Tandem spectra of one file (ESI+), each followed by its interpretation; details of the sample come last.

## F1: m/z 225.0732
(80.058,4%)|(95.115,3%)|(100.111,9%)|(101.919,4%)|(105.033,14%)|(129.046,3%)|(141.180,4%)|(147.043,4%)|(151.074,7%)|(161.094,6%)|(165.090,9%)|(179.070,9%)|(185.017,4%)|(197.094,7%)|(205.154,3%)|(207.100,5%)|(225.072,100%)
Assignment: Ion formula probably C9H14NaO5+. The call may need more than this one scan. Eluted at 240 s.

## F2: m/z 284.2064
(89.059,100%) C4H9O2+ (C8H21NO4 lost)|(103.038,5%) C4H7O3+ (C8H23NO3 lost)|(104.968,5%)|(107.069,10%)|(133.086,84%) C6H13O3+ (C6H17NO3 lost)|(151.095,16%) C6H15O4+ (C6H15NO2 lost)|(153.155,5%)|(177.110,12%)|(185.023,5%)|(185.136,6%)|(185.860,5%)|(195.121,12%)|(196.086,4%)|(199.144,5%)|(239.149,34%) C10H23O6+ (C2H7N lost)|(239.866,5%)|(264.133,5%)|(265.130,5%)
Assignment: Ion formula probably C12H30NO6+. This scan alone may not settle the call. Eluted at 149 s.

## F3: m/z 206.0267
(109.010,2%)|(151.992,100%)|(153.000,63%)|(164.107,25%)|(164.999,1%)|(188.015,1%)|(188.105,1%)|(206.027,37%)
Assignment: Candidate ion formulas, none certain: C10H8NO2S+ (65% of fragment height). Eluted at 183 s.

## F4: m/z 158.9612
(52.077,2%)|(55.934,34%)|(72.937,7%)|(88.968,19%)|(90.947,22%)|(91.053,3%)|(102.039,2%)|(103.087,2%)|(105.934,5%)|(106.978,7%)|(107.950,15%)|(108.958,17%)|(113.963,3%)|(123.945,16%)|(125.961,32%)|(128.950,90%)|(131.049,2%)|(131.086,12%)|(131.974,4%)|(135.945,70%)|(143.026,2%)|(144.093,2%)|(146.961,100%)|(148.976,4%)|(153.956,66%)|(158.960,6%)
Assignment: Likely inorganic or metal-containing ion. Eluted at 179 s.

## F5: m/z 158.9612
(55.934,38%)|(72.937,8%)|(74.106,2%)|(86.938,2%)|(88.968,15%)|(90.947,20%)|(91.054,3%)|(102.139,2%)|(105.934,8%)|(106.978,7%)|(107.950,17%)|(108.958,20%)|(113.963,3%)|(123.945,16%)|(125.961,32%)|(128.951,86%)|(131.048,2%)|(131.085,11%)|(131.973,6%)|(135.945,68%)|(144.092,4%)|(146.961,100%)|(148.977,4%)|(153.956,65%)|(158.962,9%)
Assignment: Likely inorganic or metal-containing ion. Eluted at 141 s.

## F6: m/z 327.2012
(78.979,1%)|(87.043,3%)|(89.059,100%) C4H9O2+|(107.070,7%) C4H11O3+|(133.086,48%) C6H13O3+ (C8H18O5 lost)|(152.061,1%)|(152.837,1%)|(153.068,4%)|(171.079,1%)|(177.111,5%) C8H17O4+ (C6H14O4 lost)|(229.100,2%)|(233.036,8%)|(251.046,4%)|(259.132,1%)
Assignment: Tentatively heptaethylene glycol, OCCOCCOCCOCCOCCOCCOCCO (C14H30O8, [M+H]+). Likely class: Organooxygen compounds. Eluted at 251 s.
Ranked candidates for C14H30O8 [M+H]+: heptaethylene glycol, OCCOCCOCCOCCOCCOCCOCCO: 0.57; something else: 0.43

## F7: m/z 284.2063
(52.993,3%)|(60.050,3%)|(69.053,3%)|(89.059,100%) C4H9O2+ (C8H21NO4 lost)|(107.069,6%) C4H11O3+ (C8H19NO3 lost)|(130.085,3%)|(132.997,3%)|(133.086,97%) C6H13O3+ (C6H17NO3 lost)|(134.107,3%)|(139.072,3%)|(151.096,17%) C6H15O4+ (C6H15NO2 lost)|(177.111,12%)|(195.121,12%)|(225.991,4%)|(239.148,48%) C10H23O6+ (C2H7N lost)|(248.164,4%)
Assignment: Tentatively 3,6,9,12,15-Pentaoxaheptadecan-1-ol, CCOCCOCCOCCOCCOCCO (C12H26O6, [M+NH4]+). Likely class: Organooxygen compounds. Eluted at 158 s.
Ranked candidates for C12H26O6 [M+NH4]+: 3,6,9,12,15-Pentaoxaheptadecan-1-ol, CCOCCOCCOCCOCCOCCO: 0.54; something else: 0.46

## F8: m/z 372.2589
(61.010,5%)|(88.024,5%)|(89.059,100%) C4H9O2+|(107.069,6%) C4H11O3+|(127.073,7%)|(132.171,6%)|(133.085,99%) C6H13O3+|(177.110,14%)|(196.022,6%)|(231.123,7%)|(241.000,13%)|(242.003,16%)|(252.787,6%)|(260.076,6%)|(356.234,6%)
Assignment: Likely formula C16H34O8 ([M+NH4]+, ion C16H38NO8+). Likely class: Organooxygen compounds. This scan alone may not settle the call. Eluted at 248 s.
Ranked candidates for C16H34O8 [M+NH4]+: CCOCCOCCOCCOCCOCCOCCOCCO: 0.42; OCCOCCOCCOCCCCOCCOCCOCCO: 0.04; something else: 0.54

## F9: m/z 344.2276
(78.974,8%)|(82.000,7%)|(87.044,100%) C4H7O2+|(120.095,7%)|(128.148,8%)|(142.056,6%)|(175.096,13%) C8H15O4+ (C6H19NO4 lost)|(238.174,7%)|(286.683,8%)
Assignment: Tentatively heptaethylene glycol, OCCOCCOCCOCCOCCOCCOCCO (C14H30O8, [M+NH4]+). This scan alone may not settle the call. Eluted at 200 s.
Ranked candidates for C14H30O8 [M+NH4]+: heptaethylene glycol, OCCOCCOCCOCCOCCOCCOCCO: 0.54; something else: 0.46

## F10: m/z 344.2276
(87.044,100%) C4H7O2+|(90.118,5%)|(101.857,6%)|(131.069,13%) C6H11O3+|(147.994,7%)|(150.109,6%)|(175.095,11%) C8H15O4+ (C6H19NO4 lost)|(191.810,6%)|(193.815,6%)|(235.862,6%)
Assignment: [M+NH4]+ of C14H30O8, probably heptaethylene glycol, OCCOCCOCCOCCOCCOCCOCCO. Likely class: Organooxygen compounds. Eluted at 199 s.
Ranked candidates for C14H30O8 [M+NH4]+: heptaethylene glycol, OCCOCCOCCOCCOCCOCCOCCO: 0.76; something else: 0.24

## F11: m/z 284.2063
(55.056,4%)|(59.009,4%)|(60.016,4%)|(61.073,4%)|(61.957,4%)|(70.928,4%)|(89.059,100%) C4H9O2+ (C8H21NO4 lost)|(101.937,4%)|(107.070,4%) C4H11O3+ (C8H19NO3 lost)|(133.086,97%) C6H13O3+ (C6H17NO3 lost)|(151.095,14%) C6H15O4+ (C6H15NO2 lost)|(177.111,9%)|(179.060,5%)|(239.149,39%) C10H23O6+ (C2H7N lost)|(260.216,4%)
Assignment: Tentatively 3,6,9,12,15-Pentaoxaheptadecan-1-ol, CCOCCOCCOCCOCCOCCO (C12H26O6, [M+NH4]+). Likely class: Organooxygen compounds. Eluted at 150 s.
Ranked candidates for C12H26O6 [M+NH4]+: 3,6,9,12,15-Pentaoxaheptadecan-1-ol, CCOCCOCCOCCOCCOCCO: 0.53; something else: 0.47

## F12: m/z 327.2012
(87.044,3%)|(89.059,100%) C4H9O2+|(107.070,8%) C4H11O3+|(130.086,2%)|(133.086,52%) C6H13O3+ (C8H18O5 lost)|(153.070,3%)|(177.113,4%)|(228.092,1%)|(233.036,6%)|(251.049,2%)
Assignment: Tentatively heptaethylene glycol, OCCOCCOCCOCCOCCOCCOCCO (C14H30O8, [M+H]+). Likely class: Organooxygen compounds. Eluted at 253 s.
Ranked candidates for C14H30O8 [M+H]+: heptaethylene glycol, OCCOCCOCCOCCOCCOCCOCCO: 0.57; something else: 0.43

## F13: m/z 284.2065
(58.913,4%)|(62.921,5%)|(87.035,4%)|(89.059,90%) C4H9O2+ (C8H21NO4 lost)|(110.993,6%)|(133.086,100%) C6H13O3+ (C6H17NO3 lost)|(134.115,4%)|(151.096,11%) C6H15O4+ (C6H15NO2 lost)|(170.992,4%)|(177.112,18%)|(195.122,9%) C8H19O5+ (C4H11NO lost)|(239.149,51%) C10H23O6+ (C2H7N lost)|(246.916,5%)|(247.738,4%)|(272.142,4%)
Assignment: Tentatively 3,6,9,12,15-Pentaoxaheptadecan-1-ol, CCOCCOCCOCCOCCOCCO (C12H26O6, [M+NH4]+). Likely class: Organooxygen compounds. Eluted at 141 s.
Ranked candidates for C12H26O6 [M+NH4]+: 3,6,9,12,15-Pentaoxaheptadecan-1-ol, CCOCCOCCOCCOCCOCCO: 0.53; something else: 0.47

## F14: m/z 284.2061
(52.922,3%)|(56.952,3%)|(75.099,3%)|(75.949,3%)|(85.026,3%)|(89.059,99%) C4H9O2+ (C8H21NO4 lost)|(91.998,3%)|(99.078,3%)|(107.069,9%) C4H11O3+ (C8H19NO3 lost)|(133.086,100%) C6H13O3+ (C6H17NO3 lost)|(151.096,11%) C6H15O4+ (C6H15NO2 lost)|(177.111,15%)|(195.122,14%) C8H19O5+ (C4H11NO lost)|(196.201,3%)|(239.148,45%) C10H23O6+ (C2H7N lost)|(247.279,3%)|(263.729,3%)|(266.173,5%)
Assignment: Tentatively 3,6,9,12,15-Pentaoxaheptadecan-1-ol, CCOCCOCCOCCOCCOCCO (C12H26O6, [M+NH4]+). Likely class: Organooxygen compounds. Eluted at 160 s.
Ranked candidates for C12H26O6 [M+NH4]+: 3,6,9,12,15-Pentaoxaheptadecan-1-ol, CCOCCOCCOCCOCCOCCO: 0.53; something else: 0.47

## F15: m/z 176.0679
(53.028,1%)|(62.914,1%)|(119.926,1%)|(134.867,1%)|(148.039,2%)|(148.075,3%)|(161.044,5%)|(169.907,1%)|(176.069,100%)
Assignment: Ion formula probably C8H11NNaO2+. This scan alone may not settle the call. Eluted at 204 s.

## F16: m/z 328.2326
(89.059,100%) C4H9O2+|(108.966,5%)|(129.108,5%)|(133.086,85%) C6H13O3+ (C8H21NO4 lost)|(152.020,6%)|(177.111,19%) C8H17O4+ (C6H17NO3 lost)|(186.826,5%)|(239.148,9%) C10H23O6+ (C4H11NO lost)|(283.177,23%)
Assignment: Tentatively CCOCCOCCOCCOCCOCCOCCO (C14H30O7, [M+NH4]+). Likely class: Organooxygen compounds. Eluted at 193 s.
Ranked candidates for C14H30O7 [M+NH4]+: CCOCCOCCOCCOCCOCCOCCO: 0.61; something else: 0.39

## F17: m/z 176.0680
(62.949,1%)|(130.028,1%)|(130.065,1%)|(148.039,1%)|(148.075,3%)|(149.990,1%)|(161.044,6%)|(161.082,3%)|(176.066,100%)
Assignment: Ion formula probably C8H11NNaO2+. This scan alone may not settle the call. Eluted at 203 s.

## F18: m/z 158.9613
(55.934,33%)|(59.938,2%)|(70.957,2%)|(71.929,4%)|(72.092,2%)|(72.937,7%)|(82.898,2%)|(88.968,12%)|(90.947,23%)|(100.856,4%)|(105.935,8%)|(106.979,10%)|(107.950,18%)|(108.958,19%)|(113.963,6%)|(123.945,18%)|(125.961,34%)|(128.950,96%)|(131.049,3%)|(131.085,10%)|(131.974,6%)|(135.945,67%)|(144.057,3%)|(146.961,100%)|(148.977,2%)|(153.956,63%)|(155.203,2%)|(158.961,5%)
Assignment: Likely inorganic or metal-containing ion. Eluted at 164 s.

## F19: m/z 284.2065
(69.935,1%)|(79.953,1%)|(89.059,100%) C4H9O2+ (C8H21NO4 lost)|(103.038,2%)|(107.070,7%) C4H11O3+ (C8H19NO3 lost)|(133.086,99%) C6H13O3+ (C6H17NO3 lost)|(150.894,1%)|(151.096,12%) C6H15O4+ (C6H15NO2 lost)|(177.112,12%)|(190.812,1%)|(195.122,10%) C8H19O5+ (C4H11NO lost)|(239.149,40%) C10H23O6+ (C2H7N lost)|(241.949,2%)
Assignment: Tentatively 3,6,9,12,15-Pentaoxaheptadecan-1-ol, CCOCCOCCOCCOCCOCCO (C12H26O6, [M+NH4]+). Likely class: Organooxygen compounds. Eluted at 168 s.
Ranked candidates for C12H26O6 [M+NH4]+: 3,6,9,12,15-Pentaoxaheptadecan-1-ol, CCOCCOCCOCCOCCOCCO: 0.54; something else: 0.46

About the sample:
Source given for the study: environmental samples
MS platform: Q Exactive
Preparation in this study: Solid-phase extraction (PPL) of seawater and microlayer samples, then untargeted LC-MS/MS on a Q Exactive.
This injection: setting: seaspray mesocosm; material: filter; extract: solid-phase extraction (PPL)
Data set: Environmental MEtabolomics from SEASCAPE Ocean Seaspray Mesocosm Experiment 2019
